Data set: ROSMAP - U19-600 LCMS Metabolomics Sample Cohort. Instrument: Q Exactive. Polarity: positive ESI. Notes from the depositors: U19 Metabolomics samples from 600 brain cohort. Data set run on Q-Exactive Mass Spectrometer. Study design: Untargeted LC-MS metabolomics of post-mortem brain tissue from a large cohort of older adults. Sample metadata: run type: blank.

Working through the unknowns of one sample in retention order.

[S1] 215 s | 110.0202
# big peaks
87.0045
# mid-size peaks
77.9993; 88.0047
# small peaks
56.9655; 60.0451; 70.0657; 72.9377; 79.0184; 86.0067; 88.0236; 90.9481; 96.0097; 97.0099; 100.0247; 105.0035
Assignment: Likely magnesium adduct ion: MgC2H4N3O+. A better scan would help confirm this.

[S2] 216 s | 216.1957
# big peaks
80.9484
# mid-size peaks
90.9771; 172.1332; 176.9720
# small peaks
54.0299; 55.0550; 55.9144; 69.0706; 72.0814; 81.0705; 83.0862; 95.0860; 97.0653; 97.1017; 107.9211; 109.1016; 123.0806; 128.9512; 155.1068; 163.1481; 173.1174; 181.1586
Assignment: Likely formula C12H22O2 ([M+NH4]+, ion C12H26NO2+). Much of the strong signal is not assigned to this ion.

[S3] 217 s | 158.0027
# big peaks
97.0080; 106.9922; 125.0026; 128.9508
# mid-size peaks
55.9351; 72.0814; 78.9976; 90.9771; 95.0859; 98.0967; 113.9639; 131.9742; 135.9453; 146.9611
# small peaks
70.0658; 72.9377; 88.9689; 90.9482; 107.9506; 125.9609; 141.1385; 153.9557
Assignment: No confident formula. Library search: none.

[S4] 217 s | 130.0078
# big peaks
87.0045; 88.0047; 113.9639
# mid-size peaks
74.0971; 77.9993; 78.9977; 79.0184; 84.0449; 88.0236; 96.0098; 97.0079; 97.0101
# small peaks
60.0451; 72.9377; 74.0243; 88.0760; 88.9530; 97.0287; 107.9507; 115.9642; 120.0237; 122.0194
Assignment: No confident formula. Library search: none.

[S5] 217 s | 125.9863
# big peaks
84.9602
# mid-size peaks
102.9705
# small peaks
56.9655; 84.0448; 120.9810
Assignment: Likely calcium adduct ion: CaC3H4NO2+.

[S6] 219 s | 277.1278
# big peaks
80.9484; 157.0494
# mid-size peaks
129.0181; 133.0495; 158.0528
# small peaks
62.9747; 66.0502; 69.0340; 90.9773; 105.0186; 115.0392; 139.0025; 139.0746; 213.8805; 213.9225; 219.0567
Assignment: [M+H]+ of C12H20O7, probably Triethyl citrate, CCOC(=O)CC(O)(CC(=O)OCC)C(=O)OCC. Class: Carboxylic acids and derivatives.
Peaks: 157.0494: C7H9O4+ loss of C5H12O3; 133.0495: C5H9O4+ loss of C7H12O3; 129.0181: C5H5O4+ loss of C7H16O3; 115.0392: C5H7O3+ loss of C7H14O4; 105.0186: C3H5O4+ loss of C9H16O3
Chance of each structure for C12H20O7 [M+H]+: Triethyl citrate, CCOC(=O)CC(O)(CC(=O)OCC)C(=O)OCC 0.83; not listed 0.17

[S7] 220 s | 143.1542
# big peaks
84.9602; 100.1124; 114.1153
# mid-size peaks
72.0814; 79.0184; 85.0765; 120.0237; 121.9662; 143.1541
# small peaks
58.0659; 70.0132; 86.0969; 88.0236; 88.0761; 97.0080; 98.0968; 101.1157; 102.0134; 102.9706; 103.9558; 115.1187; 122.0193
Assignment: Likely formula C8H18N2 ([M+H]+, ion C8H19N2+).
Peaks: 143.1541: C8H19N2+ (precursor); 100.1124: C6H14N+ loss of C2H5N; 98.0968: C6H12N+ loss of C2H7N; 86.0969: C5H12N+ loss of C3H7N; 85.0765: C4H9N2+ loss of C4H10; 72.0814: C4H10N+ loss of C4H9N; 58.0659: C3H8N+ loss of C5H11N

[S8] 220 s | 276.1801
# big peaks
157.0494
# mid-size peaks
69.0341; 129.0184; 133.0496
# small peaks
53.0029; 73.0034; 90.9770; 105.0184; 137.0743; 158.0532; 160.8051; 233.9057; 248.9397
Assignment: Ion formula probably C13H26NO5+. A better scan would help confirm this. Much of the strong signal is not assigned to this ion.

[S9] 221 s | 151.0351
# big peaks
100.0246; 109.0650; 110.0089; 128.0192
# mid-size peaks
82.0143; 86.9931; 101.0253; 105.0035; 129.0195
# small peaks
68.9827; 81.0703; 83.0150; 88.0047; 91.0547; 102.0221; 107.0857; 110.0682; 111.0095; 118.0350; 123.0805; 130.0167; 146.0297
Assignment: Likely magnesium adduct ion: MgC5H7N2O2+.

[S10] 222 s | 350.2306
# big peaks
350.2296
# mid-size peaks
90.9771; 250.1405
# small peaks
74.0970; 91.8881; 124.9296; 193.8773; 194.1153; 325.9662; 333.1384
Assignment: The ion is C18H33NNaO4+. A better scan would help confirm this.

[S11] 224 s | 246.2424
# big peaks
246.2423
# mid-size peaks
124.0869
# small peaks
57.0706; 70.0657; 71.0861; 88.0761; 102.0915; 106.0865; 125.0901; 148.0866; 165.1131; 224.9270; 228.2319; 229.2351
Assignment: The ion is C14H32NO2+.

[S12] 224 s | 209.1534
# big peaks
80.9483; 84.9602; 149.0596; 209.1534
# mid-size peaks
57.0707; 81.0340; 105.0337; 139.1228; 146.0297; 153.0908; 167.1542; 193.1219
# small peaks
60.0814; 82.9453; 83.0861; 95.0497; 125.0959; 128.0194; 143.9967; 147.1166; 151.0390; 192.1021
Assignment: The ion is C13H21O2+. A better scan would help confirm this.

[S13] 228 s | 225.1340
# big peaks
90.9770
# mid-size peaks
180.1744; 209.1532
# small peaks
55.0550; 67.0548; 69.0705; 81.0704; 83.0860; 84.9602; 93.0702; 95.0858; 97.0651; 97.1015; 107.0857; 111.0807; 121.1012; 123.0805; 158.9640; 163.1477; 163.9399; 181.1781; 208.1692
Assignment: No confident formula. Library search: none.

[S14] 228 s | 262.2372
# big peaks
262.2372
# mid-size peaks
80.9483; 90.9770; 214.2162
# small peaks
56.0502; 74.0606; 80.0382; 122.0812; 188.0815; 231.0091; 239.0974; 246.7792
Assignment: Ion formula probably C14H32NO3+. A better scan would help confirm this.

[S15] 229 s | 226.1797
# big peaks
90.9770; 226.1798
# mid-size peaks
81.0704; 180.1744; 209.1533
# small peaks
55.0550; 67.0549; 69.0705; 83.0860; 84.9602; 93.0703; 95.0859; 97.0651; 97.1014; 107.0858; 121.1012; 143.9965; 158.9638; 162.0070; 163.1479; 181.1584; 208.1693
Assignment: Ion formula probably C13H24NO2+. Much of the strong signal is not assigned to this ion.

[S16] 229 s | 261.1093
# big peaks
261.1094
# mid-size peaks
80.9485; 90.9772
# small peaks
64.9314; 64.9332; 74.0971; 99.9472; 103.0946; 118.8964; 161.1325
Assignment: The ion is C13H18NaO4+. This ion alone may not settle the call.

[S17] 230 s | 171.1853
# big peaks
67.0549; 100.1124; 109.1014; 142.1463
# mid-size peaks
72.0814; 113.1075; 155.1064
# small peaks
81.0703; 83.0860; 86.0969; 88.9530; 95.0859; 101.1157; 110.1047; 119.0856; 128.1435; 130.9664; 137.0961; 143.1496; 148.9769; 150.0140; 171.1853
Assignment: Likely formula C10H22N2 ([M+H]+, ion C10H23N2+).
Peaks: 171.1853: C10H23N2+ (precursor); 128.1435: C8H18N+ loss of C2H5N; 113.1075: C6H13N2+ loss of C4H10; 100.1124: C6H14N+ loss of C4H9N; 86.0969: C5H12N+ loss of C5H11N; 83.0860: C6H11+ loss of C4H12N2; 72.0814: C4H10N+ loss of C6H13N; 67.0549: C5H7+ loss of C5H16N2

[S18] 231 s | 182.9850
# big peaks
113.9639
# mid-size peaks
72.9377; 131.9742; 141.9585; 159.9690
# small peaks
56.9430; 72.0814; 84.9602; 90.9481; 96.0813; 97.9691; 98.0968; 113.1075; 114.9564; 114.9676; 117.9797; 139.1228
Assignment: Likely inorganic or metal-containing ion.

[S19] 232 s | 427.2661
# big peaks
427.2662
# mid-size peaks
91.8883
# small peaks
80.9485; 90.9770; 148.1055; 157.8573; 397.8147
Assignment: Ion formula probably C21H40NaO7+. This ion alone may not settle the call.

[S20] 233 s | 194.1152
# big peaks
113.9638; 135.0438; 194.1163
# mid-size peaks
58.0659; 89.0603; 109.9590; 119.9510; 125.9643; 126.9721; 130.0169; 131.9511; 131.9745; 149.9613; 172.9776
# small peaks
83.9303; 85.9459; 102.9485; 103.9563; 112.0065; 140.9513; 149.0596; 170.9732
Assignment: Likely inorganic or metal-containing ion. A better scan would help confirm this.

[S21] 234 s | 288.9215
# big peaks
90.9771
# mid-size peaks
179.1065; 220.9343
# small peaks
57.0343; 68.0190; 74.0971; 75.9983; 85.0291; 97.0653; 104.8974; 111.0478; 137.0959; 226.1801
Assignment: Likely inorganic or metal-containing ion.

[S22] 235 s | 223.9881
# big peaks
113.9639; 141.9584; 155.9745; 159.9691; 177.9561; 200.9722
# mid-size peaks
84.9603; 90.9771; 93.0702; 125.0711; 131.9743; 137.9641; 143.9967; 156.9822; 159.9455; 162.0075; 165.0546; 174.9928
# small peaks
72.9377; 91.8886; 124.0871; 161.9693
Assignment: Likely inorganic or metal-containing ion.
